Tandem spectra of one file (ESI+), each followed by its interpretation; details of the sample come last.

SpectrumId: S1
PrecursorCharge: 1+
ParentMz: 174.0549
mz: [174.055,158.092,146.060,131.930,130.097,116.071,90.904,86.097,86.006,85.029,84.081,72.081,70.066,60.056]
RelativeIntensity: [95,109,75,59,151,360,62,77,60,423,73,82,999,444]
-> Tentative composition C10H8NO2+. Retention time: 0.6 min.

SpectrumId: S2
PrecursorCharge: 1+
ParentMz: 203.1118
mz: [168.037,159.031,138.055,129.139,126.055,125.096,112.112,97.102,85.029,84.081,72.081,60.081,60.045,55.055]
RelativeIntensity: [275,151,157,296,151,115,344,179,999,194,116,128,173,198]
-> Low-mass fragments fit 97.102 C7H13+, 85.029 C4H5O2+, 60.045 C2H6NO+, 55.055 C4H7+. Possible markers: 85.029 (the acylcarnitine marker). Retention time: 2.4 min.

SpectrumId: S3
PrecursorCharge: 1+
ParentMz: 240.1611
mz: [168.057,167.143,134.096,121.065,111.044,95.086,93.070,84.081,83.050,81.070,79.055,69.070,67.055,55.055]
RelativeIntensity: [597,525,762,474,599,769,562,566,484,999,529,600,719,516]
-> Tentative composition C13H22NO3+. Estimated probability 0.69. Retention time: 2.4 min.
Peak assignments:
  167.143 C11H19O+ loss of C2H3NO2
  134.096 C9H12N+
  121.065 C8H9O+
  111.044 C6H7O2+
  95.086 C7H11+
  93.070 C7H9+
  84.081 C5H10N+
  83.050 C5H7O+
  81.070 C6H9+
  79.055 C6H7+
  69.070 C5H9+
  67.055 C5H7+
  55.055 C4H7+

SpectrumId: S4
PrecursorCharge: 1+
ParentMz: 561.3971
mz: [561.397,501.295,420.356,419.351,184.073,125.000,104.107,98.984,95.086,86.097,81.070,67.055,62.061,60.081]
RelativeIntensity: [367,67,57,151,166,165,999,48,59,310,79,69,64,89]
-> Low-mass fragments fit 104.107 C5H14NO+, 95.086 C7H11+, 86.097 C5H12N+, 81.070 C6H9+, 67.055 C5H7+, 62.061 C2H8NO+, 60.081 C3H10N+. Possible markers: 104.107 (choline). Retention time: 3.1 min.

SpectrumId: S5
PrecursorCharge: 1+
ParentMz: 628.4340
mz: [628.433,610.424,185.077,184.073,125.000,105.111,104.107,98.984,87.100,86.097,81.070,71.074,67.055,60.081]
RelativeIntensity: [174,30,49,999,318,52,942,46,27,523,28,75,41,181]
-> Tentatively the lipid LPC 26:4 (C34H62NO7P, [M+H]+). Estimated probability 0.60. Retention time: 3.2 min.
Peak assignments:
  628.433 C34H63NO7P+ precursor
  184.073 C5H15NO4P+
  125.000 C2H6O4P+
  104.107 C5H14NO+
  98.984 H4O4P+
  86.097 C5H12N+
  67.055 C5H7+
  60.081 C3H10N+

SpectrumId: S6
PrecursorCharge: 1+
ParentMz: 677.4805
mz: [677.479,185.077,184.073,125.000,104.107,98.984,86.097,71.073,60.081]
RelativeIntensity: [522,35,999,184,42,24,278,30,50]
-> Low-mass fragments fit 86.097 C5H12N+, 60.081 C3H10N+. Retention time: 3.2 min.

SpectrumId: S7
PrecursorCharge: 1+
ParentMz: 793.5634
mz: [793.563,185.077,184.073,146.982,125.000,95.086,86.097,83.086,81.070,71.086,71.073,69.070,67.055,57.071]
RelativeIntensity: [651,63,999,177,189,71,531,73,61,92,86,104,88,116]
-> Low-mass fragments fit 95.086 C7H11+, 86.097 C5H12N+, 83.086 C6H11+, 81.070 C6H9+, 71.086 C5H11+, 69.070 C5H9+, 67.055 C5H7+, 57.071 C4H9+. Retention time: 3.3 min.

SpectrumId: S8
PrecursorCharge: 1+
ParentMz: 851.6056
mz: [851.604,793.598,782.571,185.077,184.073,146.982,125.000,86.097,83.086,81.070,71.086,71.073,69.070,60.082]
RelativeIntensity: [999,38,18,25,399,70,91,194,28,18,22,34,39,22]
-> Low-mass fragments fit 86.097 C5H12N+, 83.086 C6H11+, 71.086 C5H11+, 69.070 C5H9+, 60.082 C3H10N+. Retention time: 3.4 min.

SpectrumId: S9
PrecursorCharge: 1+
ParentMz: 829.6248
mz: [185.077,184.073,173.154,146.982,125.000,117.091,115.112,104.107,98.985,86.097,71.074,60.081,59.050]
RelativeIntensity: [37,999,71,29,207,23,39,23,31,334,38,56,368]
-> Low-mass fragments fit 86.097 C5H12N+, 60.081 C3H10N+, 59.050 C3H7O+. Retention time: 3.4 min.

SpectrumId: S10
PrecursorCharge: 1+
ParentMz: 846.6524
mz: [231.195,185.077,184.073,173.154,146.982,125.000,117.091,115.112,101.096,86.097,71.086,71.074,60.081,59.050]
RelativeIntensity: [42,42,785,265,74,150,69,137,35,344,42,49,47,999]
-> Low-mass fragments fit 115.112 C7H15O+, 86.097 C5H12N+, 59.050 C3H7O+. Retention time: 3.4 min.

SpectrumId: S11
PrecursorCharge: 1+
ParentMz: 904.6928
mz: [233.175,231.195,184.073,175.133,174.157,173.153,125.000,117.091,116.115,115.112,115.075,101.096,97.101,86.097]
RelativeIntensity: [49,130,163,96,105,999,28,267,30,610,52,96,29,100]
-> Tentative composition C46H98NO15+. Estimated probability 0.66. Retention time: 3.4 min.
Structure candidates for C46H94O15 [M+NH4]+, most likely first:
  43% CCCCOCC(C)OCC(C)OCC(C)OCC(C)OCC(C)OCC(C)OCC(C)OCC(C)OCC(C)OCC(C)OCC(C)OCC(C)OCC(C)OCC(C)O
  9% CCCCOC(C)COC(C)COC(C)COC(C)COC(C)COC(C)COC(C)COC(C)COC(C)COC(C)COC(C)COC(C)COC(C)COC(C)CO
  48% none of these
Peak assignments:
  233.175 C12H25O4+
  184.073 C9H12O4+•
  175.133 C9H19O3+
  173.153 C10H21O2+
  117.091 C6H13O2+
  115.112 C7H15O+
  115.075 C6H11O2+
  101.096 C6H13O+

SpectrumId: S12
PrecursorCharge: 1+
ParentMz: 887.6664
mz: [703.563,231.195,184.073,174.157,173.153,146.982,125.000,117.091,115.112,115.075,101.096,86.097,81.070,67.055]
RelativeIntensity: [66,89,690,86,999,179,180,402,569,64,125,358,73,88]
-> Low-mass fragments fit 101.096 C6H13O+, 86.097 C5H12N+, 81.070 C6H9+, 67.055 C5H7+. Retention time: 3.4 min.

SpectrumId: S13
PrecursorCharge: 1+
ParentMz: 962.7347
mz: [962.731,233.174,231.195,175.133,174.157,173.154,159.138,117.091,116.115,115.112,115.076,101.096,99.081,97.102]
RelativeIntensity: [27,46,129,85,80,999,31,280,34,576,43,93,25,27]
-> Tentative composition C49H104NO16+. Estimated probability 0.50. Retention time: 3.5 min.
Structure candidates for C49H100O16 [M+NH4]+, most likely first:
  13% CCCCOCC(C)OCC(C)OCC(C)OCC(C)OCC(C)OCC(C)OCC(C)OCC(C)OCC(C)OCC(C)OCC(C)OCC(C)OCC(C)OCC(C)OCC(C)O (in silico)
  87% none of these
Peak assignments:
  962.731 C49H104NO16+ precursor
  233.174 C12H25O4+
  231.195 C13H27O3+
  175.133 C9H19O3+
  173.154 C10H21O2+
  117.091 C6H13O2+
  115.112 C7H15O+
  115.076 C6H11O2+
  101.096 C6H13O+

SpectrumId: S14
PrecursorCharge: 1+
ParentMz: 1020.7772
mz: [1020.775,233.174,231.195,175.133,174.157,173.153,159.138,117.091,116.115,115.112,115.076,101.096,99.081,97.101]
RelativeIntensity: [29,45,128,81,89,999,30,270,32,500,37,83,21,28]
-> Tentative composition C52H110NO17+. Estimated probability 0.64. Retention time: 3.6 min.
Structure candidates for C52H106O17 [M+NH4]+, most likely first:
  48% CCCCOCC(C)OCC(C)OCC(C)OCC(C)OCC(C)OCC(C)OCC(C)OCC(C)OCC(C)OCC(C)OCC(C)OCC(C)OCC(C)OCC(C)OCC(C)OCC(C)O
  52% none of these
Peak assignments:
  1020.775 C52H110NO17+ precursor
  231.195 C13H27O3+
  175.133 C9H19O3+
  173.153 C10H21O2+
  117.091 C6H13O2+
  115.112 C7H15O+
  101.096 C6H13O+

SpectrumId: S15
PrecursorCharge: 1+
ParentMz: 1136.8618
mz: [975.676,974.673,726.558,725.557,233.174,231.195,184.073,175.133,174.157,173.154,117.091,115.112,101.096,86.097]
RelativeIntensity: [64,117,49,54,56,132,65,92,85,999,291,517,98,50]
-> Low-mass fragments fit 115.112 C7H15O+, 101.096 C6H13O+. Retention time: 3.7 min.

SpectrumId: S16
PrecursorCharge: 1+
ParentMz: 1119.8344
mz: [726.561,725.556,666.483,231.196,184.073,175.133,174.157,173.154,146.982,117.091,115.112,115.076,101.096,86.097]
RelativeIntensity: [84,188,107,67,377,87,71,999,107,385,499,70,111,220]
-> Low-mass fragments fit 115.076 C6H11O2+, 101.096 C6H13O+, 86.097 C5H12N+. Retention time: 3.7 min.

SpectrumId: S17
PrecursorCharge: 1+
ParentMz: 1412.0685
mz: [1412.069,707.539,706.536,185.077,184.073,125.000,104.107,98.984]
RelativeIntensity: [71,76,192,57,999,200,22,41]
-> Tentative composition C76H153N2O16P2+. Estimated probability 0.51. Retention time: 3.9 min.
Peak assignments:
  1412.069 C76H153N2O16P2+ precursor
  184.073 C5H15NO4P+
  125.000 C2H6O4P+
  98.984 H4O4P+

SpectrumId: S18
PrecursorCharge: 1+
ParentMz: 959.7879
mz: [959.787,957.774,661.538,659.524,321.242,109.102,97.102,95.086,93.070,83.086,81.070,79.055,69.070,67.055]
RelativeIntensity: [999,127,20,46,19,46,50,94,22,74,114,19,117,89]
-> Low-mass fragments fit 109.102 C8H13+, 97.102 C7H13+, 95.086 C7H11+, 93.070 C7H9+, 83.086 C6H11+, 81.070 C6H9+, 79.055 C6H7+, 69.070 C5H9+, 67.055 C5H7+. Retention time: 4.8 min.

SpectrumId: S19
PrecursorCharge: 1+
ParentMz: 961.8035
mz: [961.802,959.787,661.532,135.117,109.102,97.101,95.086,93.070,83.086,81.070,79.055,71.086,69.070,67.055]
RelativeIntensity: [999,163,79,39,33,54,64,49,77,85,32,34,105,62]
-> Low-mass fragments fit 135.117 C10H15+, 109.102 C8H13+, 97.101 C7H13+, 95.086 C7H11+, 93.070 C7H9+, 83.086 C6H11+, 81.070 C6H9+, 79.055 C6H7+, 71.086 C5H11+, 69.070 C5H9+, 67.055 C5H7+. Retention time: 5.0 min.

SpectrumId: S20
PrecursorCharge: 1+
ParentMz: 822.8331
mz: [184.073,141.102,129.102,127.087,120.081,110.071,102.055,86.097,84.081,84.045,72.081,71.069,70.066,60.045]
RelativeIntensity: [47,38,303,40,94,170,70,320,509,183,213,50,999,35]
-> Low-mass fragments fit 120.081 C8H10N+, 110.071 C5H8N3+, 102.055 C4H8NO2+, 86.097 C5H12N+, 84.081 C5H10N+, 84.045 C4H6NO+, 72.081 C4H10N+, 70.066 C4H8N+. Possible markers: 110.071 (histidine immonium), 84.081 (lysine or pipecolate immonium), 84.045 (glutamate or glutamine fragment). Retention time: 6.1 min.

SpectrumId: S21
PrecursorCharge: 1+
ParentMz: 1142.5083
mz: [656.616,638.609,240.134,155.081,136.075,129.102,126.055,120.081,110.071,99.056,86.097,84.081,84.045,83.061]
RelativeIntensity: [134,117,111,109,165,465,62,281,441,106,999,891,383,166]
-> Low-mass fragments fit 120.081 C8H10N+, 110.071 C5H8N3+, 99.056 C4H7N2O+, 86.097 C5H12N+, 84.081 C5H10N+, 84.045 C4H6NO+, 83.061 C4H7N2+. Possible markers: 120.081 (phenylalanine immonium), 110.071 (histidine immonium), 86.097 (leucine or isoleucine immonium). Retention time: 6.1 min.

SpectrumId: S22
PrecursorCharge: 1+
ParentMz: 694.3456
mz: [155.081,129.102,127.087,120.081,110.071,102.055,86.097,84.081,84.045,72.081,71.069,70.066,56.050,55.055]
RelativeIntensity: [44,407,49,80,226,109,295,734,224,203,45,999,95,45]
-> Low-mass fragments fit 120.081 C8H10N+, 110.071 C5H8N3+, 102.055 C4H8NO2+, 86.097 C5H12N+, 84.081 C5H10N+, 84.045 C4H6NO+, 72.081 C4H10N+, 70.066 C4H8N+, 56.050 C3H6N+. Possible markers: 110.071 (histidine immonium), 86.097 (leucine or isoleucine immonium), 84.081 (lysine or pipecolate immonium). Retention time: 6.2 min.

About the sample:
Source: Mus musculus
Mass spectrometer: Q Exactive Plus
Sample metadata: treatment: carnitine; material: large intestine tissue; time: 10 days of treatment; intestine segment position: C; health: acute Chagas disease (T. cruzi infected)
Title: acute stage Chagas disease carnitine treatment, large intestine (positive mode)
